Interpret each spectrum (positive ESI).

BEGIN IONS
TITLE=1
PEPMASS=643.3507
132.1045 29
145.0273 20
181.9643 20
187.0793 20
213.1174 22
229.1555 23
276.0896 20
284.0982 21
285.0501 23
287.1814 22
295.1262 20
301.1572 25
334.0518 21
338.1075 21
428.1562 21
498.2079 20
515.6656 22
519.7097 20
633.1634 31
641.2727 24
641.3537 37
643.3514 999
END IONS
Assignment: Best ion formula, uncertain: C27H56NaO15+. Another ion of the same compound would help confirm this. RT 2.9 min.

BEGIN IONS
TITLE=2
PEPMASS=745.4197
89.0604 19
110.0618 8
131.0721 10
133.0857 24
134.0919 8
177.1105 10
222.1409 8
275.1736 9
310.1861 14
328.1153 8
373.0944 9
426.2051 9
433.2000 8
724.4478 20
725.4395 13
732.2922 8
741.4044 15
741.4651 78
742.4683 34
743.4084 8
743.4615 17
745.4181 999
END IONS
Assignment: Best ion formula, uncertain: C32H66NaO17+. This scan alone may not settle the call. RT 3.2 min.

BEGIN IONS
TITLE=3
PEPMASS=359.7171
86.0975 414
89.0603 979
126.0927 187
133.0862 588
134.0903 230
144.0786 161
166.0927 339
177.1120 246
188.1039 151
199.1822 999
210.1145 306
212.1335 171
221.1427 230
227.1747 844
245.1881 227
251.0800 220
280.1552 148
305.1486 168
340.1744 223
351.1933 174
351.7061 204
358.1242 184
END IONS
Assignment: By mass alone: 133.0862 C6H13O3+, 89.0603 C4H9O2+. No formula scored well. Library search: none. RT 3.1 min.

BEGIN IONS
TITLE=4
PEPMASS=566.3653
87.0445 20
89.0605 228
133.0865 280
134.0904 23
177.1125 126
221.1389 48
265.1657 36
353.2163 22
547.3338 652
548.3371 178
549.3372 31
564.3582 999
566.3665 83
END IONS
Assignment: By mass alone: 133.0865 C6H13O3+, 89.0605 C4H9O2+. No formula scored well. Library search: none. RT 2.9 min.

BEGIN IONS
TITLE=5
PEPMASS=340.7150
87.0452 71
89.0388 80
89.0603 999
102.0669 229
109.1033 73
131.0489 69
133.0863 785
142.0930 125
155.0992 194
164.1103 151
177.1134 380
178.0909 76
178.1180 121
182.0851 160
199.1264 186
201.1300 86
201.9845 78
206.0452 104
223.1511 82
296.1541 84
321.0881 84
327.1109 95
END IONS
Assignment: By mass alone: 133.0863 C6H13O3+, 89.0603 C4H9O2+, 89.0388 C7H5+. No formula scored well. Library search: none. RT 3.1 min.

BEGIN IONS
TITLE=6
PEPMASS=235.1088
84.0477 31
105.0692 25 C8H9+ (C4H6N2O3 lost)
116.0645 64
146.0507 39
147.0921 29 C9H11N2+ (C3H4O3 lost)
153.0239 25
158.9743 25
161.1071 29 C10H13N2+ (C2H2O3 lost)
173.0753 59
179.1050 29
180.0602 33
183.0770 29 C8H11N2O3+ (C4H4 lost)
189.1011 44 C11H13N2O+ (CH2O2 lost)
190.0827 26
191.0819 196 C10H11N2O2+ (C2H4O lost)
214.9961 42
216.1323 42
216.9349 32
217.0971 387 C12H13N2O2+ (H2O lost)
217.1648 38
222.1284 26
235.1071 999 precursor
END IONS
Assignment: Likely formula C12H14N2O3 ([M+H]+, ion C12H15N2O3+). This scan alone may not settle the call. RT 2.8 min.
Candidates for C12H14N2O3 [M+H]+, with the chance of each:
- 4-(2-hydroxyethyl)-6,7-dimethyl-1H-quinoxaline-2,3-dione, Cc1cc2[nH]c(=O)c(=O)n(CCO)c2cc1C (0.49)
- something else (0.51)

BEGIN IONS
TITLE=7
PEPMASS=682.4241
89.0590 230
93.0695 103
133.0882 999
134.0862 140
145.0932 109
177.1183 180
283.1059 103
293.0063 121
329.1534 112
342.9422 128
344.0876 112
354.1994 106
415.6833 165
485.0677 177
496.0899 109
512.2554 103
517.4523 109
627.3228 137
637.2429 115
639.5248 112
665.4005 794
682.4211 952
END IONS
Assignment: Best ion formula, uncertain: C29H64NO16+. This scan alone may not settle the call. RT 2.9 min.

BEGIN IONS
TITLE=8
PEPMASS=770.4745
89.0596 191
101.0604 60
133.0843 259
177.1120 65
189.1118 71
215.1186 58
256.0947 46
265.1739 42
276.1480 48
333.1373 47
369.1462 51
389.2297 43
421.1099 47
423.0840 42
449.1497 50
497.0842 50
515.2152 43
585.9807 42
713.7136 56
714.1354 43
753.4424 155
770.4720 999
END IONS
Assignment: By mass alone: 101.0604 C5H9O2+, 89.0596 C4H9O2+. No formula scored well. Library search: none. RT 3.1 min.

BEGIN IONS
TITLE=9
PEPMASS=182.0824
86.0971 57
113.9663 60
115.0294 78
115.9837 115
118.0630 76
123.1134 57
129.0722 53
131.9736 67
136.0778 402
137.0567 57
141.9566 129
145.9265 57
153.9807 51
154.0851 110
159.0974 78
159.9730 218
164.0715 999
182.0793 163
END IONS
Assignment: The ion is C9H12NO3+. This scan alone may not settle the call. RT 3.0 min.

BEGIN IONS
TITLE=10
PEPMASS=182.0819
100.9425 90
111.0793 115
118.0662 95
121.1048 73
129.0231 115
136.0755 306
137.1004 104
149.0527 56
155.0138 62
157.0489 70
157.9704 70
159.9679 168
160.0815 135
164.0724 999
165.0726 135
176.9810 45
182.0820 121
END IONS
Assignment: The ion is C9H12NO3+. This scan alone may not settle the call. RT 3.0 min.

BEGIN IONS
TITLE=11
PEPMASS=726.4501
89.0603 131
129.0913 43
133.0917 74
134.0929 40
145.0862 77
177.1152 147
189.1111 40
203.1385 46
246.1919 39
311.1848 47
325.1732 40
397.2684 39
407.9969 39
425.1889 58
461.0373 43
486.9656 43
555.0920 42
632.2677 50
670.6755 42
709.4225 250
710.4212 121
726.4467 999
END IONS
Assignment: Best ion formula, uncertain: C31H68NO17+. This scan alone may not settle the call. RT 3.0 min.

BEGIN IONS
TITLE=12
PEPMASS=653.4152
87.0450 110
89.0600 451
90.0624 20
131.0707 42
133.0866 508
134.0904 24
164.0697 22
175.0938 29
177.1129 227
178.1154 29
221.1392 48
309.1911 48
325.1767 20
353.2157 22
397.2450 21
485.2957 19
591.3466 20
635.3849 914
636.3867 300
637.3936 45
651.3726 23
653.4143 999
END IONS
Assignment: By mass alone: 133.0866 C6H13O3+, 89.0600 C4H9O2+. No formula scored well. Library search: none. RT 3.0 min.

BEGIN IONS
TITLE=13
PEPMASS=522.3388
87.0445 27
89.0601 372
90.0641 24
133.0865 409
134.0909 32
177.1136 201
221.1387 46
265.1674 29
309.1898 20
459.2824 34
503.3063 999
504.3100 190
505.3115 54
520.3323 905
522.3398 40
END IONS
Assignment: By mass alone: 133.0865 C6H13O3+, 89.0601 C4H9O2+. No formula scored well. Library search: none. RT 2.8 min.

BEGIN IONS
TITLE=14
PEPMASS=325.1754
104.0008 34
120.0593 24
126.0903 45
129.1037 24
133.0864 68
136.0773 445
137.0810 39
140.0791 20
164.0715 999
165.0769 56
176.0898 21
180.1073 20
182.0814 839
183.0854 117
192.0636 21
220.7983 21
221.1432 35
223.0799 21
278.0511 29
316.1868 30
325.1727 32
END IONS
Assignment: Best ion formula, uncertain: C16H25N2O5+. This scan alone may not settle the call. RT 3.0 min.

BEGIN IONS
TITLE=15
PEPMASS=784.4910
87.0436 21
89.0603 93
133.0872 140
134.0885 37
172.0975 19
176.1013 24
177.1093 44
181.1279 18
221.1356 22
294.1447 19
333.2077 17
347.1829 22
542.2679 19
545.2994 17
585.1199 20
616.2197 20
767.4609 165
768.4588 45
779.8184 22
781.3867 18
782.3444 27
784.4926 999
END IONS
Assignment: Best ion formula, uncertain: C34H74NO18+. RT 3.2 min.

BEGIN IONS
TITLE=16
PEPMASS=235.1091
84.0842 32
125.0963 37 C8H13O+ (C4H2N2O2 lost)
133.0964 66
134.0627 33
147.0957 116
157.0750 42 C10H9N2+ (C2H6O3 lost)
157.9456 30
161.1057 39
173.0722 83
181.0821 39
189.1025 180 C11H13N2O+ (CH2O2 lost)
191.0820 264 C10H11N2O2+ (C2H4O lost)
192.0831 57
193.1209 28
194.1193 33
213.1074 66
217.0966 310 C12H13N2O2+ (H2O lost)
218.0969 32
219.1391 70
219.8693 39
224.0496 30
235.1081 999 precursor
END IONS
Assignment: Tentatively 4-(2-hydroxyethyl)-6,7-dimethyl-1H-quinoxaline-2,3-dione, Cc1cc2[nH]c(=O)c(=O)n(CCO)c2cc1C (C12H14N2O3, [M+H]+). This scan alone may not settle the call. RT 2.8 min.
Candidates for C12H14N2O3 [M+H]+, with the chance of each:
- 4-(2-hydroxyethyl)-6,7-dimethyl-1H-quinoxaline-2,3-dione, Cc1cc2[nH]c(=O)c(=O)n(CCO)c2cc1C (0.51)
- something else (0.49)

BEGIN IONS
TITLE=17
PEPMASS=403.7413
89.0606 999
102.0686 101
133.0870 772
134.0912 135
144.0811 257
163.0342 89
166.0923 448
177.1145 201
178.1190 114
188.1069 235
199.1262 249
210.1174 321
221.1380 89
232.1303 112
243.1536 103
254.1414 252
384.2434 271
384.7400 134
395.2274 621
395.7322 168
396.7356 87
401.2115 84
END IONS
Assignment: By mass alone: 144.0811 C10H10N+, 89.0606 C4H9O2+. No formula scored well. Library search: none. RT 3.2 min.

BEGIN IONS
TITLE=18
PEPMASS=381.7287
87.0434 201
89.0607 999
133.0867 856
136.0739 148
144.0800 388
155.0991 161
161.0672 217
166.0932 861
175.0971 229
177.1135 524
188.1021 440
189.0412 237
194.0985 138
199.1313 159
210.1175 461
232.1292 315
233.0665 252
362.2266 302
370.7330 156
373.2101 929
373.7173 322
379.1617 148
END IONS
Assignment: By mass alone: 144.0800 C10H10N+, 87.0434 C4H7O2+. No formula scored well. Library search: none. RT 3.2 min.

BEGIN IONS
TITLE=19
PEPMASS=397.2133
89.0596 157
124.0749 43 C7H10NO+
126.0945 97
133.0878 111
144.0773 59
166.0536 46
166.0906 145
177.1126 39
188.1040 136
198.0927 38
199.0966 40
212.1047 95
226.1243 57
232.1308 41
271.1169 83
272.1279 999 C16H18NO3+ (C7H11NO lost)
273.1343 158 C16H19NO3+•
341.1620 37
379.2972 40
395.1985 102
395.2299 58
397.2137 553 precursor
END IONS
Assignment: Likely formula C23H28N2O4 ([M+H]+, ion C23H29N2O4+). RT 3.2 min.

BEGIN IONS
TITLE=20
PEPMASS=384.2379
80.0562 118
87.0476 63
89.0602 999 C4H9O2+
90.0668 106
102.0677 83
111.0705 91
124.0816 110
133.0873 866 C9H11N+•
146.0955 129 C10H12N+
177.1145 349 C11H15NO+•
182.1029 60 C6H16NO5+
190.1335 61
199.1304 207
221.1378 81 C10H21O5+ (C10H13NO lost)
222.1379 63
239.0165 76
266.1019 65
294.0459 75
327.2076 61
356.6905 71
366.1764 73
369.2791 71
END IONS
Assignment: Likely formula C20H33NO6 ([M+H]+, ion C20H34NO6+). This scan alone may not settle the call. RT 3.2 min.

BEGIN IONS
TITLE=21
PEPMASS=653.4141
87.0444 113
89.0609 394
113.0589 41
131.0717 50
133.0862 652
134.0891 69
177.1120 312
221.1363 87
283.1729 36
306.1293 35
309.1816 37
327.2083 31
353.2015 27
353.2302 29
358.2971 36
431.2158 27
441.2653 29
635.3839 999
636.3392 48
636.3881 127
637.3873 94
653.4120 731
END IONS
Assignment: By mass alone: 133.0862 C6H13O3+, 87.0444 C4H7O2+. No formula scored well. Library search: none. RT 3.0 min.

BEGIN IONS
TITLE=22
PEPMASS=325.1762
83.0850 33
116.0729 32
122.0611 32
124.0780 75
126.0919 122 C7H12NO+ (C9H13NO4 lost)
127.0960 39
136.0769 363
164.0712 876 C9H10NO2+ (C7H15NO3 lost)
165.0722 60
175.8368 33
182.0817 999 C9H12NO3+ (C7H13NO2 lost)
183.0851 141
195.1372 37
198.0190 35
221.0929 35
229.1921 34
234.1252 48
265.0853 36
281.1290 33
291.1413 47
300.9177 36
323.1590 55
END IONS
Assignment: The ion is C16H25N2O5+. This scan alone may not settle the call. RT 2.8 min.

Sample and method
Source: Homo sapiens
Mass spectrometer: maXis
Study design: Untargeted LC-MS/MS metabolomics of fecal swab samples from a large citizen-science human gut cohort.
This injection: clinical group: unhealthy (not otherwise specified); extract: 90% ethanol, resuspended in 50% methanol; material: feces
Title: AmericanGut3K dataset
